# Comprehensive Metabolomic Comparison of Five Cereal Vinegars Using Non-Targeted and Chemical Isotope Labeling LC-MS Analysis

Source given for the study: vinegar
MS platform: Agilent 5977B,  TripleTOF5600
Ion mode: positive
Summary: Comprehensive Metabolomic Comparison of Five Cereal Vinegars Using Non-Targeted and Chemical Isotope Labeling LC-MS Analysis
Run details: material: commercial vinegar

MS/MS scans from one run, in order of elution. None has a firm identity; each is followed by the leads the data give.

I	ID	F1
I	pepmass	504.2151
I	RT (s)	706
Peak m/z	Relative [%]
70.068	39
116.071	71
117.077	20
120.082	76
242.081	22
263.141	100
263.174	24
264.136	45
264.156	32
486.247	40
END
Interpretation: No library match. Tentative formulas, best first: C25H34N3O6S+ (score 0.08, explains 76%). By mass alone: 120.082 C8H10N+, 116.071 C5H10NO2+.

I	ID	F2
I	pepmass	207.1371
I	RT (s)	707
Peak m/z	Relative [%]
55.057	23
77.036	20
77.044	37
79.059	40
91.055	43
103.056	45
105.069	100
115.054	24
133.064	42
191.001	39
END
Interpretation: Peaks explained: 133.064 C9H9O+, 105.069 C8H9+, 91.055 C7H7+. Ion C13H19O2+, likely [M+H]+ of C13H18O2; structure open.

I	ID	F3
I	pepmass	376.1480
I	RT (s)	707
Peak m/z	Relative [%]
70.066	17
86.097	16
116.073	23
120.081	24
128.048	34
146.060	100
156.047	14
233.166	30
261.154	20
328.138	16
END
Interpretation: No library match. No confident formula. By mass alone: 120.081 C8H10N+, 86.097 C5H12N+, 70.066 C4H8N+.

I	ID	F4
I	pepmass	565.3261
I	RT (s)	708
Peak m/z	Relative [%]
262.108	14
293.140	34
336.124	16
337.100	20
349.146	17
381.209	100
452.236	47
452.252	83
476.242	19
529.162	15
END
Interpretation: Ion C25H46N6NaO7+, likely [M+Na]+ of C25H46N6O7; structure open. Another ion of the same compound would help confirm this. Confidence 0.81.

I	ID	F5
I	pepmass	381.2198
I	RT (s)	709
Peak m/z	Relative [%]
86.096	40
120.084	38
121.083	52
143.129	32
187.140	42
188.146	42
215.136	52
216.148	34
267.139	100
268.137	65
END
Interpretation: Ion formula C19H30N3O5+; adduct and structure open. What was isolated is the M+1 isotope of that ion.

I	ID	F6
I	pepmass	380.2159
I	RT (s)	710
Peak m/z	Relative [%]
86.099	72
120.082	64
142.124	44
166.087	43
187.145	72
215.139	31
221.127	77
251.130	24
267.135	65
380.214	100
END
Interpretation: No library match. No confident formula. By mass alone: 120.082 C8H10N+.

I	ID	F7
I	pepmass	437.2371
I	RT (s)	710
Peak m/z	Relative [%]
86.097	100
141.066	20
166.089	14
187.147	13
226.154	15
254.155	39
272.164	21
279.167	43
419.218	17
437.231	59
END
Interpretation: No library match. No confident formula. By mass alone: 86.097 C5H12N+.

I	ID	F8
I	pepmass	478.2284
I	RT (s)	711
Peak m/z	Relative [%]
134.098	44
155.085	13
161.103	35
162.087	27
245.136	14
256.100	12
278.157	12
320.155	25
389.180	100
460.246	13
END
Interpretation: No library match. No confident formula. By mass alone: 155.085 C12H11+.

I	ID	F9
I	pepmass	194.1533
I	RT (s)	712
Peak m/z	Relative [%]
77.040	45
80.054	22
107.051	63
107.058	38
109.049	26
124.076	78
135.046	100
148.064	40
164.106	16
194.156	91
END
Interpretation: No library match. No confident formula. By mass alone: 77.040 C6H5+.

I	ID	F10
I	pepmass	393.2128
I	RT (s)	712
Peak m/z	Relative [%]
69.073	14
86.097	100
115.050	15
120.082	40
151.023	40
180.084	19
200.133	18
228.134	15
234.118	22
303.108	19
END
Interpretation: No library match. No confident formula. By mass alone: 120.082 C8H10N+, 115.050 C4H7N2O2+, 86.097 C5H12N+.

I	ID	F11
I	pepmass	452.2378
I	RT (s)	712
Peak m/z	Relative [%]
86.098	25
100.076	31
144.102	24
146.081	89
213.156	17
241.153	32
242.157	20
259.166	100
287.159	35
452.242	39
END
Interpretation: Peaks explained: 287.159 C13H23N2O5+, 259.166 C12H23N2O4+, 146.081 C6H12NO3+. Ion C22H34N3O7+, likely [M+H]+ of C22H33N3O7; structure open. Class: Carboxylic acids and derivatives. Confidence 0.85.

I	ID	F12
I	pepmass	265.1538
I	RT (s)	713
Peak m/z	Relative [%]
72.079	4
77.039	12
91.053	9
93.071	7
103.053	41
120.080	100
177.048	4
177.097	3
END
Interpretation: Best ion formula, uncertain: C14H21N2O3+. This spectrum alone may not be enough to confirm it.

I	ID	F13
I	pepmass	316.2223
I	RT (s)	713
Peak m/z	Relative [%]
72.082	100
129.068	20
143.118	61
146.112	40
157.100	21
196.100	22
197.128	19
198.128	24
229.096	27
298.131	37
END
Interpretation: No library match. No confident formula. By mass alone: 143.118 C7H15N2O+.

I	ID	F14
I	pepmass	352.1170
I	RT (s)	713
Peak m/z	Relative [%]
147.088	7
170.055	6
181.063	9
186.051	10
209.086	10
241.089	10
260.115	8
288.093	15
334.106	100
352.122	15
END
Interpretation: Best ion formula, uncertain: C20H18NO5+. Confidence 0.78.

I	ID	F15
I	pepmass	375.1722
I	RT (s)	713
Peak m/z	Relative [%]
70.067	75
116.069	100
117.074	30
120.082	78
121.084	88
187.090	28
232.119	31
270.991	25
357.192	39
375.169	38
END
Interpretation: Best ion formula, uncertain: C19H24N3O5+. What was isolated is the M+1 isotope of that ion.
